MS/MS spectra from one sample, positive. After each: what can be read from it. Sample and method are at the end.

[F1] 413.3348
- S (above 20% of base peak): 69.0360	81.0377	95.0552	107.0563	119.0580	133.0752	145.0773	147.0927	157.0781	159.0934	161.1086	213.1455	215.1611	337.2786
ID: By mass alone: 133.0752 C8H9N2+. Formula: undetermined. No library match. Retention 6.5 min.

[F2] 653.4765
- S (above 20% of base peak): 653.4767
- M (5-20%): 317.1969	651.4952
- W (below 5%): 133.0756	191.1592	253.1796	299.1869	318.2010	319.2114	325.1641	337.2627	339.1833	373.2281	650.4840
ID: By mass alone: 133.0756 C8H9N2+. Formula: undetermined. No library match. Retention 7.3 min.

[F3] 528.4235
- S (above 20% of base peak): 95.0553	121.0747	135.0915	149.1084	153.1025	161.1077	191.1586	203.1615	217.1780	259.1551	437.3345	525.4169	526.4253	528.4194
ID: By mass alone: 161.1077 C10H13N2+, 153.1025 C8H13N2O+, 135.0915 C8H11N2+. Formula: undetermined. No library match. Retention 7.1 min.

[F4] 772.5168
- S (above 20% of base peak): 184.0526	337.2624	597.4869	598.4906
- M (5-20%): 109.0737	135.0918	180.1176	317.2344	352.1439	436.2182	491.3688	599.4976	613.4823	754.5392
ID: By mass alone: 135.0918 C8H11N2+. Formula: undetermined. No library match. Retention 6.4 min.

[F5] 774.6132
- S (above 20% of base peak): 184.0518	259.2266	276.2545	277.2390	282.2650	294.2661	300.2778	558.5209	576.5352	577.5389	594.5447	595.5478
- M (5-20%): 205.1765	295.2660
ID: Likely the lipid HexCer 37:1;O4 (C43H83NO10, [M+H]+). Estimated probability 0.75. Retention 6.9 min.
Peaks: 184.0518: C12H8O2+•; 259.2266: C15H31O3+; 276.2545: C15H34NO3+; 277.2390: C18H31NO+•; 576.5352: C37H70NO3+; 594.5447: C37H72NO4+

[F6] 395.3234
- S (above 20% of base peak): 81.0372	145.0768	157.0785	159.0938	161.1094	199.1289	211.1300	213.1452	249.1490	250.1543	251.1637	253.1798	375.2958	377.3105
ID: Mass differences fit H2O to 377.3105. Formula: undetermined. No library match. Retention 6.5 min.

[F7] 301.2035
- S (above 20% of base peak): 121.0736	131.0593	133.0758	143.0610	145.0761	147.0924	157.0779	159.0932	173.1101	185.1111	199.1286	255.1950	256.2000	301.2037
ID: By mass alone: 145.0761 C9H9N2+, 133.0758 C8H9N2+. Formula: undetermined. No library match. Retention 6.8 min.

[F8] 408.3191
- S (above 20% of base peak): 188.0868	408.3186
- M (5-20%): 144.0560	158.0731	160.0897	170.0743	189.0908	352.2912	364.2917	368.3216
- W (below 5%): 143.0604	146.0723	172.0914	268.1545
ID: By mass alone: 143.0604 C9H7N2+. Formula: undetermined. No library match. Retention 7.4 min.

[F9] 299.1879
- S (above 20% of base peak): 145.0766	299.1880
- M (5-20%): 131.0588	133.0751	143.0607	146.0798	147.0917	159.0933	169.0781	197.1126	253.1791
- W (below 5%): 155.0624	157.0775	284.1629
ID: By mass alone: 147.0917 C9H11N2+, 143.0607 C9H7N2+. Formula candidates: C17H23N4O+ (31% of fragment height). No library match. Retention 6.5 min.

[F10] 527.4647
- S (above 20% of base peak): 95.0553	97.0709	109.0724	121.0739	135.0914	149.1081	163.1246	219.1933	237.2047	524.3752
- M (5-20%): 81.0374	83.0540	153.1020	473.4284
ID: By mass alone: 135.0914 C8H11N2+. Formula: undetermined. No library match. Retention 7.0 min.

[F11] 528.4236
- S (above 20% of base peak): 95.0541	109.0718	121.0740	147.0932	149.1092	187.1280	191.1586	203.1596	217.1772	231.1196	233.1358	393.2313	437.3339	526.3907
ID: Formula: undetermined. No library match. Retention 7.2 min.

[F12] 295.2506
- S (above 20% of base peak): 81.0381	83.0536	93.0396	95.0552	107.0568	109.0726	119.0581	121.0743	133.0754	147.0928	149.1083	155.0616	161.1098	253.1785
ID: Formula: undetermined. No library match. Retention 6.6 min.

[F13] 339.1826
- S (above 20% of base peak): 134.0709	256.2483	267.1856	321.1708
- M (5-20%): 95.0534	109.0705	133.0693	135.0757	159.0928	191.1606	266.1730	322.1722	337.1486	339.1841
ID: Best ion formula, uncertain: C19H23N4O2+. Estimated probability 0.69. Retention 6.7 min.
Peaks: 134.0709: C7H8N3+; 267.1856: C18H23N2+ (CN2O2 lost); 321.1708: C19H21N4O+ (H2O lost); 339.1841: C19H23N4O2+ precursor

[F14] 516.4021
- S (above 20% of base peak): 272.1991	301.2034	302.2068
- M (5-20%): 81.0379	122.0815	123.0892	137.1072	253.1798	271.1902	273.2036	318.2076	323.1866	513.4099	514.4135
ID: By mass alone: 137.1072 C8H13N2+, 122.0815 C4H12NO3+. Formula: undetermined. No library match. Retention 6.9 min.

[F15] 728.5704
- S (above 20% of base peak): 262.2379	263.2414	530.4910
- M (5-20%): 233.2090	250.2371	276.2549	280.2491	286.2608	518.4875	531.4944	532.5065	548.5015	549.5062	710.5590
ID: Tentatively the lipid HexCer 35:2;O3 (C41H77NO9, [M+H]+). Estimated probability 0.58. Retention 7.1 min.
Peaks: 262.2379: C14H32NO3+; 276.2549: C15H34NO3+; 532.5065: C35H66NO2+; 548.5015: C35H66NO3+; 710.5590: C41H76NO8+ (H2O lost)

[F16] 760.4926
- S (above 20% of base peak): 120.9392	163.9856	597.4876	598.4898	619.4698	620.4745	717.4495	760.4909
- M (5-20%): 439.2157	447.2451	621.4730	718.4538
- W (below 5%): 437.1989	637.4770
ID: Best ion formula, uncertain: C41H72NNaO8P+. This ion alone may not settle the call. Estimated probability 0.66. Retention 7.3 min.
Peaks: 717.4495: C39H67NaO8P+ (C2H5N lost); 760.4909: C41H72NNaO8P+ precursor

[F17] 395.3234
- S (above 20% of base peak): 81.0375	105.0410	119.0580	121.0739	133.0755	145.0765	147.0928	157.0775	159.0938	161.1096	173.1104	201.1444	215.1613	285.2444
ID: By mass alone: 145.0765 C9H9N2+, 133.0755 C8H9N2+. Formula: undetermined. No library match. Retention 6.5 min.

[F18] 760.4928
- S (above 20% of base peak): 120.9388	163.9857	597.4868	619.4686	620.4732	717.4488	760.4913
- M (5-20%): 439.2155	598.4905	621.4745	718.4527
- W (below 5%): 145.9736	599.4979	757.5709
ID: Best ion formula, uncertain: C41H72NNaO8P+. This ion alone may not settle the call. Retention 7.3 min.

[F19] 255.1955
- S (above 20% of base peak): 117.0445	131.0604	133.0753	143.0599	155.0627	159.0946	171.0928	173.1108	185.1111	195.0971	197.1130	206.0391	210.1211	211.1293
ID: Formula: undetermined. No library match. Retention 6.6 min.

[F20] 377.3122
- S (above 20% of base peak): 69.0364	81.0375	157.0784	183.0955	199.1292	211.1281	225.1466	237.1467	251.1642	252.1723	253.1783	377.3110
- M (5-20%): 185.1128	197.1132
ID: Formula: undetermined. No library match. Retention 7.3 min.

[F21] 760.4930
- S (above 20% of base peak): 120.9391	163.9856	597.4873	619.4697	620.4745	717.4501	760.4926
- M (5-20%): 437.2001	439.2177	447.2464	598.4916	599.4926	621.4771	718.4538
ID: Best ion formula, uncertain: C41H72NNaO8P+. This ion alone may not settle the call. Estimated probability 0.67. Retention 7.3 min.
Peaks: 447.2464: C20H41NaO7P+; 619.4697: C39H64NaO4+; 717.4501: C39H67NaO8P+ (C2H5N lost); 760.4926: C41H72NNaO8P+ precursor

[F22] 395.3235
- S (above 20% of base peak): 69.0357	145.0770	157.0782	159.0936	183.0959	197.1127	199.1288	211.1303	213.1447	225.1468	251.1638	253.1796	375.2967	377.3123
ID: Mass differences fit H2O to 377.3123. Formula: undetermined. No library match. Retention 6.6 min.

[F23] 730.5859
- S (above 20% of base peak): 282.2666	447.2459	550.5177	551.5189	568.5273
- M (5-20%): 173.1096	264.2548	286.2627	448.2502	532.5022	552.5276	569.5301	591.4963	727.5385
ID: Best ion formula, uncertain: C41H80NO9+. Estimated probability 0.84. Retention 7.2 min.
Peaks: 550.5177: C35H68NO3+; 568.5273: C35H70NO4+; 569.5301: C39H69O2+

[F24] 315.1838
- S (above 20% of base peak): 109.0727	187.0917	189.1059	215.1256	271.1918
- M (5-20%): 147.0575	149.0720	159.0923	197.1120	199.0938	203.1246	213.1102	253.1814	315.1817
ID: Formula: undetermined. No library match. Retention 6.9 min.

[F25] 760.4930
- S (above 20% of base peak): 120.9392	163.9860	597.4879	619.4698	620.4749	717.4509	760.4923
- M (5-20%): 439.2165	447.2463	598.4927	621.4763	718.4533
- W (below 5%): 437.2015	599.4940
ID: Tentatively the lipid PE 36:5 (C41H72NO8P, [M+Na]+). This ion alone may not settle the call. Estimated probability 0.67. Retention 7.3 min.
Peaks: 447.2463: C20H41NaO7P+; 620.4749: C35H68NNaO4P+; 760.4923: C41H72NNaO8P+ precursor

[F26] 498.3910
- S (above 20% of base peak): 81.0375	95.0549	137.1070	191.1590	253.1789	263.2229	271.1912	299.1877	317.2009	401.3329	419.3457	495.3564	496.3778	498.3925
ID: By mass alone: 137.1070 C8H13N2+. Formula: undetermined. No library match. Retention 6.7 min.

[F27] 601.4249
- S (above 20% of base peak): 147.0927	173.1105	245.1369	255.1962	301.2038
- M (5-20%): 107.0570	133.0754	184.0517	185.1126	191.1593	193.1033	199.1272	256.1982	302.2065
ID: By mass alone: 133.0754 C8H9N2+. Formula: undetermined. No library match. Retention 6.5 min.

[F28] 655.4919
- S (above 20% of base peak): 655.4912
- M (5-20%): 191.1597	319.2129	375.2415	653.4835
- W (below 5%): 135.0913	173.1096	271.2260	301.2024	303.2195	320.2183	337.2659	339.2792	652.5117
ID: By mass alone: 135.0913 C8H11N2+. Formula: undetermined. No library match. Retention 7.5 min.

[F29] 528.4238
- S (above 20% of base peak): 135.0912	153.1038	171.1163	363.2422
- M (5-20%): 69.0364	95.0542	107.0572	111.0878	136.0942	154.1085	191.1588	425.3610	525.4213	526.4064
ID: By mass alone: 171.1163 C13H15+, 135.0912 C8H11N2+. Formula: undetermined. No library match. Retention 7.5 min.

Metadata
Organism or sample type: Asterophora lycoperdoides
MS platform: impact HD
Run details: setting: wild collected, mushroom festival, rural; extract: methanol; material: mushroom fruiting body tissue
Data set: Mount Pisgah Mushrooms 2019 Samples
